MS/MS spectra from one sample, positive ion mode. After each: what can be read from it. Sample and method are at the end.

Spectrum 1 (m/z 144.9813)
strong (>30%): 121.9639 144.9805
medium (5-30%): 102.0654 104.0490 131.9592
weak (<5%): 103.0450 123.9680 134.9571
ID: Best ion formula, uncertain: C2H7ClO3P+. A better scan would help confirm this. Much of the strong signal is not assigned to this ion. Observed at 9.7 min.

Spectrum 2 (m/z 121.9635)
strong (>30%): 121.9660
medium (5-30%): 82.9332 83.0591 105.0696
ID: Reads as inorganic or metal-containing ion. A better scan would help confirm this. (p = 0.69). Observed at 9.9 min.

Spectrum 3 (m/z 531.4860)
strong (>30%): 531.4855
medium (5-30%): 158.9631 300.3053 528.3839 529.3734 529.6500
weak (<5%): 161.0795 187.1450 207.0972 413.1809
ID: Best ion formula, uncertain: C32H64N2NaO2+. This ion alone may not settle the call. Observed at 9.7 min.

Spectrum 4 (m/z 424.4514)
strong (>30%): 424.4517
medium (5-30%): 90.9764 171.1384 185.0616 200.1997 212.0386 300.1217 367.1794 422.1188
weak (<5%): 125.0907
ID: Best ion formula, uncertain: C28H58NO+. Observed at 10.0 min.

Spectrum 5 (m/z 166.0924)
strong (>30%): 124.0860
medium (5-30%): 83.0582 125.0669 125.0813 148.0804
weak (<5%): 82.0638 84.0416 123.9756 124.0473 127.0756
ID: No confident formula. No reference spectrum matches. Observed at 10.0 min.

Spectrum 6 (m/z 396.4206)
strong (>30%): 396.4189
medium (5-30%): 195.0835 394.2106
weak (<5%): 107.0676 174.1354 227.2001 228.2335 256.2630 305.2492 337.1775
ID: Best ion formula, uncertain: C26H54NO+. A better scan would help confirm this. Observed at 9.4 min.

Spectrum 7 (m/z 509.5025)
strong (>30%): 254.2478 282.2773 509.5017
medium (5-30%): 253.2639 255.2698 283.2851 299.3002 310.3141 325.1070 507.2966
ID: Best ion formula, uncertain: C32H65N2O2+. A better scan would help confirm this. (p = 0.77). Observed at 9.7 min.
Peaks:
  253.2639: C16H33N2+
  254.2478: C16H32NO+
  282.2773: C18H36NO+
  509.5017: C32H65N2O2+ precursor
Ranked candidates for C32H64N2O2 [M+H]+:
  0.11 N-[2-(tetradecanoylamino)ethyl]hexadecanamide, CCCCCCCCCCCCCCCC(=O)NCCNC(=O)CCCCCCCCCCCCC
  0.03 N-[4-(tetradecanoylamino)butyl]tetradecanamide, CCCCCCCCCCCCCC(=O)NCCCCNC(=O)CCCCCCCCCCCCC
  0.86 other

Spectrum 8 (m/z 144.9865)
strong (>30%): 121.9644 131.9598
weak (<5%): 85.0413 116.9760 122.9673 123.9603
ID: Reads as inorganic or metal-containing ion. (p = 0.80). Observed at 10.3 min.

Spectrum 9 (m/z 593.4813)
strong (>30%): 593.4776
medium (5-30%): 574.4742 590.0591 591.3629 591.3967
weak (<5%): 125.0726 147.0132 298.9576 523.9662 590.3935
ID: Best ion formula, uncertain: C36H65O6+. A better scan would help confirm this. Observed at 10.3 min.

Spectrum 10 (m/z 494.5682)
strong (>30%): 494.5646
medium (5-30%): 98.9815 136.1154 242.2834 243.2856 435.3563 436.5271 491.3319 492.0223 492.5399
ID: Best ion formula, uncertain: C34H72N+. A better scan would help confirm this. Observed at 9.9 min.

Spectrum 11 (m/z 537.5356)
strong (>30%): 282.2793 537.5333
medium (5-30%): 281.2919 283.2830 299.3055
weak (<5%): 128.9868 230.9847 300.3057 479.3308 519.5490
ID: C34H69N2O2+; most likely C34H68N2O2 as [M+H]+. No structure assigned. A better scan would help confirm this. (p = 0.93). Observed at 10.5 min.
Peaks:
  282.2793: C18H36NO+
  299.3055: C18H39N2O+
  537.5333: C34H69N2O2+ precursor
Ranked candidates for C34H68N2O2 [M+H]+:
  0.45 N-[2-(hexadecanoylamino)ethyl]hexadecanamide, CCCCCCCCCCCCCCCC(=O)NCCNC(=O)CCCCCCCCCCCCCCC
  0.55 other

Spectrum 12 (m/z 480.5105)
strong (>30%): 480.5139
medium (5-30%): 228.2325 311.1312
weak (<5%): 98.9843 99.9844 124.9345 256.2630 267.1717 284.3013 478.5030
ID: Best ion formula, uncertain: C32H66NO+. A better scan would help confirm this. Observed at 9.5 min.

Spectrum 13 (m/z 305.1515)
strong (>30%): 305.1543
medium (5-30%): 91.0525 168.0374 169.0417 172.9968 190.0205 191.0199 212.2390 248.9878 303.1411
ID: Best ion formula, uncertain: C16H22ClN4+. A better scan would help confirm this. Observed at 10.4 min.

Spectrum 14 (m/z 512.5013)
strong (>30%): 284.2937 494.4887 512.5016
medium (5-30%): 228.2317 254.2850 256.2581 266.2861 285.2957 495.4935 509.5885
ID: Composition C32H66NO3+; not identified further. A better scan would help confirm this. Observed at 9.5 min.

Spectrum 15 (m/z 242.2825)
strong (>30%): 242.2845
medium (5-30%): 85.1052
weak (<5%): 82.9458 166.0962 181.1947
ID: Composition C16H36N+; not identified further. A better scan would help confirm this. Observed at 10.0 min.

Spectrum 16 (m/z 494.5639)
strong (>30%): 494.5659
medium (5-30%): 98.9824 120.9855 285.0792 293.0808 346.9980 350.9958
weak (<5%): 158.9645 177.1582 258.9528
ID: Best ion formula, uncertain: C34H72N+. A better scan would help confirm this. Observed at 10.2 min.

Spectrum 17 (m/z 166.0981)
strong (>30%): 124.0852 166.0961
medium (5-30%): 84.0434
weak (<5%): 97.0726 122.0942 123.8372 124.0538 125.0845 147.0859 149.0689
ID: Composition C8H12N3O+; not identified further. A better scan would help confirm this. Observed at 9.4 min.

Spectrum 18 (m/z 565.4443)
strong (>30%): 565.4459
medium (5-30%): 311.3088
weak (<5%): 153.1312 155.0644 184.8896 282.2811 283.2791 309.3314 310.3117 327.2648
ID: Best ion formula, uncertain: C32H62NaO6+. This ion alone may not settle the call. Observed at 9.8 min.

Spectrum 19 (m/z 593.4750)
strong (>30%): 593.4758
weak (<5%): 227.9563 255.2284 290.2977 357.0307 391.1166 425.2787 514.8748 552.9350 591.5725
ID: Best ion formula, uncertain: C36H65O6+. A better scan would help confirm this. Observed at 10.3 min.

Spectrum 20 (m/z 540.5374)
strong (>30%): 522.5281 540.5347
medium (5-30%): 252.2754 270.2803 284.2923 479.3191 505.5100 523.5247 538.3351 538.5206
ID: Best ion formula, uncertain: C34H70NO3+. Observed at 10.0 min.

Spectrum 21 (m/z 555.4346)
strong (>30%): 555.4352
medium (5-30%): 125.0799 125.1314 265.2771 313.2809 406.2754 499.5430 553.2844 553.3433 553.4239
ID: Small ions: 125.1314 C9H17+. No confident formula. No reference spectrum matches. Observed at 9.6 min.

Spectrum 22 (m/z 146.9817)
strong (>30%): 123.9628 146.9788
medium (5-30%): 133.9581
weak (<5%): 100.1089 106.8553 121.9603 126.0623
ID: Reads as inorganic or metal-containing ion. (p = 0.80). Observed at 10.2 min.

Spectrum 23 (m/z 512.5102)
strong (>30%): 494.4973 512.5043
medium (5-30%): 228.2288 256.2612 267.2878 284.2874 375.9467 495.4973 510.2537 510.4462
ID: Losses from the precursor: H2O to 494.4973. No confident formula. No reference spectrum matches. Observed at 9.6 min.

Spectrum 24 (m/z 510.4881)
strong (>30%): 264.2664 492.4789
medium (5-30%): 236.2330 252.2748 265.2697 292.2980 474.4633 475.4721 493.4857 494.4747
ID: Likely the lipid Cer 32:1;O2 (C32H63NO3, [M+H]+). A better scan would help confirm this. (p = 0.70). Observed at 9.3 min.
Peaks:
  264.2664: C18H34N+
  292.2980: C20H38N+
  474.4633: C32H60NO+ loss of 2 H2O
  492.4789: C32H62NO2+ loss of H2O

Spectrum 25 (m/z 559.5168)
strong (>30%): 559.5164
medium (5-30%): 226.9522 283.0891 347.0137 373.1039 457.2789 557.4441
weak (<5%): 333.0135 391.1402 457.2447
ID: Best ion formula, uncertain: C34H68N2NaO2+. This ion alone may not settle the call. Observed at 10.4 min.

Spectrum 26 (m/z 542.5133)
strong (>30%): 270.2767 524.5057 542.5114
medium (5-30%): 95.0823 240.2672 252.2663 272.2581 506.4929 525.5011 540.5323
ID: Composition C33H68NO4+; not identified further. A better scan would help confirm this. Observed at 9.4 min.

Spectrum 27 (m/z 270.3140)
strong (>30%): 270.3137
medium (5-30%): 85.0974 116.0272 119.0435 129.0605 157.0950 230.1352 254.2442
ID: Composition C18H40N+; not identified further. A better scan would help confirm this. Observed at 9.3 min.

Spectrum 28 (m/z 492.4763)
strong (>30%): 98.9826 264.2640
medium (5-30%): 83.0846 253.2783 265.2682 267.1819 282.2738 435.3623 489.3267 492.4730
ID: Best ion formula, uncertain: C32H62NO2+. Much of the strong signal is not assigned to this ion. Observed at 9.3 min.

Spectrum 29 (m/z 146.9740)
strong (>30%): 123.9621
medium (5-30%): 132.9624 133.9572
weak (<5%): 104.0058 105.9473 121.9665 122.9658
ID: Reads as inorganic or metal-containing ion. (p = 0.80). Observed at 10.5 min.

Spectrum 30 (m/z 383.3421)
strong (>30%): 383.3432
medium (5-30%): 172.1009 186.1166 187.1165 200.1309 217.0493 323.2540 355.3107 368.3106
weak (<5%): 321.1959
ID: Best ion formula, uncertain: C26H43N2+. A better scan would help confirm this. Observed at 9.8 min.

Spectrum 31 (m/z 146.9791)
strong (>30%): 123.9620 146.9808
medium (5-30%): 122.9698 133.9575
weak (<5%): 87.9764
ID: Reads as inorganic or metal-containing ion. (p = 0.80). Observed at 10.3 min.

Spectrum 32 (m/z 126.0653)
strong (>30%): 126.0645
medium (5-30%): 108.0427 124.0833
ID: Best ion formula, uncertain: C5H8N3O+. A better scan would help confirm this. Observed at 9.4 min.

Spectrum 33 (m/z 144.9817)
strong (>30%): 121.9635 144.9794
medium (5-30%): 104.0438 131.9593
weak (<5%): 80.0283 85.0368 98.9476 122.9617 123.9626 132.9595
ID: Reads as inorganic or metal-containing ion. (p = 0.80). Observed at 10.1 min.

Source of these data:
Organism: Homo sapiens
Mass spectrometer: maXis impact HD
Study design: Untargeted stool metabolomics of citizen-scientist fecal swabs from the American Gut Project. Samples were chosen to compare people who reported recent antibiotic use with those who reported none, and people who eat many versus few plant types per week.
Material: stool (fecal swab)
Method: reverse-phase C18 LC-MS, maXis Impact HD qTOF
Extract: 90% ethanol-water
Dataset: American Gut Phase 1 - Metabolomics
MassIVE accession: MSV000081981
